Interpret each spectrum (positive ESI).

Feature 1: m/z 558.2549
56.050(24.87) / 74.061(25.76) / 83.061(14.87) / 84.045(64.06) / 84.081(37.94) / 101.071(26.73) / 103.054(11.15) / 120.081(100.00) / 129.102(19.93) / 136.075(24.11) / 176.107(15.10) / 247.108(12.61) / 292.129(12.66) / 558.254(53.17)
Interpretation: Formula: undetermined. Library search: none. tR 279 s.

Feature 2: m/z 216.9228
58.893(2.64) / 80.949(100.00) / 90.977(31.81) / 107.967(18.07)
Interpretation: Likely salt cluster ion: C2H2O4ClNa4+. tR 927 s.

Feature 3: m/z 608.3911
56.034(2.63) / 57.071(3.26) / 60.082(20.07) [C3H10N+] / 71.073(5.71) / 86.097(65.04) [C5H12N+] / 94.028(2.90) / 98.985(3.69) / 103.996(2.62) / 104.107(6.93) [C5H14NO+] / 125.000(26.12) [C2H6O4P+] / 184.073(100.00) [C5H15NO4P+] / 221.227(2.62) / 400.064(2.94) / 608.391(38.77) [C30H59NO9P+ precursor]
Interpretation: Tentatively the lipid PC 22:1;O (C30H58NO9P, [M+H]+). tR 705 s.

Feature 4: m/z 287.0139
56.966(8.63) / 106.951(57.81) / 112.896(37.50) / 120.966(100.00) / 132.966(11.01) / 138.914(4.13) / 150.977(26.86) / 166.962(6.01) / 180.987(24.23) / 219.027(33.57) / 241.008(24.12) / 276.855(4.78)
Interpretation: Likely inorganic or metal-containing ion. tR 50 s.

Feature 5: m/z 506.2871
55.055(29.27) [C4H7+] / 57.034(10.53) [C3H5O+] / 67.055(67.14) [C5H7+] / 69.071(19.73) [C5H9+] / 79.055(16.54) [C6H7+] / 81.070(60.79) [C6H9+] / 83.086(13.88) [C6H11+] / 86.097(8.41) [C5H12N+] / 93.070(12.83) [C7H9+] / 95.086(30.42) [C7H11+] / 107.086(7.27) [C8H11+] / 109.102(14.90) [C8H13+] / 365.268(100.00) [C22H37O4+] / 506.288(49.76) [C24H45NO8P+ precursor]
Interpretation: Ion formula probably C24H45NO8P+. Class: Glycerophospholipids. tR 630 s.

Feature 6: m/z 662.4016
60.082(20.67) [C3H10N+] / 71.074(7.93) / 86.097(67.29) [C5H12N+] / 98.985(3.42) / 104.107(7.52) [C5H14NO+] / 125.000(30.27) [C2H6O4P+] / 184.073(100.00) [C5H15NO4P+] / 478.859(2.47) / 662.402(28.98) [C33H61NO10P+ precursor]
Interpretation: Ion formula probably C33H61NO10P+. tR 708 s.

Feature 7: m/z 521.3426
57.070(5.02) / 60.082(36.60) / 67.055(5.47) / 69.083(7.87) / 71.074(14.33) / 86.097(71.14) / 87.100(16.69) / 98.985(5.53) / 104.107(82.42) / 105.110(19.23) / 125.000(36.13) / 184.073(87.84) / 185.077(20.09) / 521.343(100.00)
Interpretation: Probably LPC 18:2, C26H51NO7P, as [M]+. The selected precursor is its M+1 isotope peak. tR 634 s.

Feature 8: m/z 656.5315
55.055(11.45) [C4H7+] / 57.071(83.06) [C4H9+] / 71.086(21.91) [C5H11+] / 73.029(12.82) [C3H5O2+] / 73.066(9.21) [C4H9O+] / 83.086(7.04) [C6H11+] / 85.102(16.49) [C6H13+] / 89.060(66.11) / 133.087(6.38) / 184.144(6.49) / 193.843(7.97) / 544.593(6.87) / 588.577(6.88) / 656.534(100.00) [C34H74NO10+ precursor]
Interpretation: Tentatively CCCCCCCCCCCCCCCCOCCOCCOCCOCCOCCOCCOCCOCCOCCO or a related isomer (C34H70O10, [M+NH4]+). Class: Organooxygen compounds. tR 888 s.
Chance of each structure for C34H70O10 [M+NH4]+: CCCCCCCCCCCCCCCCOCCOCCOCCOCCOCCOCCOCCOCCOCCO: 0.67 | other: 0.33

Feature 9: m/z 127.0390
53.039(6.33) [C4H5+] / 55.019(22.97) [C3H3O+] / 57.034(37.13) [C3H5O+] / 68.913(7.90) / 71.050(10.70) [C4H7O+] / 84.013(4.34) / 87.917(5.26) / 113.095(4.74) / 127.039(100.00) [C6H7O3+ precursor]
Interpretation: Ion formula probably C6H7O3+. tR 470 s.

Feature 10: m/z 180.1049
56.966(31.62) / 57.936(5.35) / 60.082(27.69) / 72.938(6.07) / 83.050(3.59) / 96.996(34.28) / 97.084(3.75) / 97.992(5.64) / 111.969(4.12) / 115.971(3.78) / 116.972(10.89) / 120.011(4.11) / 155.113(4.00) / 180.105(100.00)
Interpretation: Formula: undetermined. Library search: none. tR 570 s.

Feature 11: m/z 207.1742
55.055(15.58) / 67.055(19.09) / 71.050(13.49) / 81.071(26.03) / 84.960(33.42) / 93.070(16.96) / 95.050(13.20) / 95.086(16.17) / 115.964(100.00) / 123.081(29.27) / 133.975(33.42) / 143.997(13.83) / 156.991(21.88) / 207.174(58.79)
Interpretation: Ion formula C14H23O+; adduct and structure open. tR 766 s.

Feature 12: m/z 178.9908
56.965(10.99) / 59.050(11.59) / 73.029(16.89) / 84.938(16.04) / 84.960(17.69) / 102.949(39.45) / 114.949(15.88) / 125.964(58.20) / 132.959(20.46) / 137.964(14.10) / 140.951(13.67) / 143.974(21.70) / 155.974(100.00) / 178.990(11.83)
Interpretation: Likely inorganic or metal-containing ion. tR 40 s.

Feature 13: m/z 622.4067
56.050(2.76) / 60.082(19.86) [C3H10N+] / 71.074(5.98) / 86.097(61.67) [C5H12N+] / 98.984(3.58) / 104.108(3.67) / 125.000(28.39) [C2H6O4P+] / 184.073(100.00) [C5H15NO4P+] / 622.408(30.81) [C31H61NO9P+ precursor]
Interpretation: Probably PC 23:1;O, C31H60NO9P, as [M+H]+. tR 742 s.

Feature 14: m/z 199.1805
50.981(2.08) / 55.055(5.03) [C4H7+] / 62.983(4.31) / 72.045(6.46) [C3H6NO+] / 74.097(100.00) [C4H12N+] / 83.086(6.23) [C6H11+] / 90.977(86.28) / 100.076(24.68) [C5H10NO+] / 130.934(2.06) / 199.180(26.95) [C11H23N2O+ precursor]
Interpretation: Ion formula probably C11H23N2O+. tR 924 s.
Chance of each structure for C11H22N2O [M+H]+: 3-cyclohexyl-1,1-diethylurea, CCN(CC)C(=O)NC1CCCCC1: 0.49 | other: 0.51

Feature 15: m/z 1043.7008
60.081(16.19) [C3H10N+] / 71.074(6.30) / 86.097(47.83) [C5H12N+] / 98.985(2.31) / 104.107(7.73) [C5H14NO+] / 125.000(21.09) [C2H6O4P+] / 184.073(100.00) [C5H15NO4P+]
Interpretation: Probably LPC 18:1, C26H52NO7P, as [2M+H]+. Another ion of the same compound would help confirm this. tR 661 s.

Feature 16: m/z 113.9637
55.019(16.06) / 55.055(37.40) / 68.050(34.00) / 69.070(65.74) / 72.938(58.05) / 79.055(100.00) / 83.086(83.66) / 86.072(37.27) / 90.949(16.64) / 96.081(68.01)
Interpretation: Formula: undetermined. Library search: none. tR 821 s.

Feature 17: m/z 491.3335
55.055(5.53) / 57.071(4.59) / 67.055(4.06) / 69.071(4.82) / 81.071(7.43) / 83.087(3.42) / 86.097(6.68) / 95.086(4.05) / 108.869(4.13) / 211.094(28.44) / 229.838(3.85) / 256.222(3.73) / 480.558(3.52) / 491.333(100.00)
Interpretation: Formula: undetermined. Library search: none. tR 827 s.

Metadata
Organism or sample type: Mus musculus
Instrument: Q Exactive
Preparation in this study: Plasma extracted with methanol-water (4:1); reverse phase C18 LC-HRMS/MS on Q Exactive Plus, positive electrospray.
Treatment: prebiotic
Material: blood plasma
Method: C18 positive, Q Exactive Plus
Health: healthy
Extract: methanol-water (4:1)
Strain: C57Bl/6j
Study: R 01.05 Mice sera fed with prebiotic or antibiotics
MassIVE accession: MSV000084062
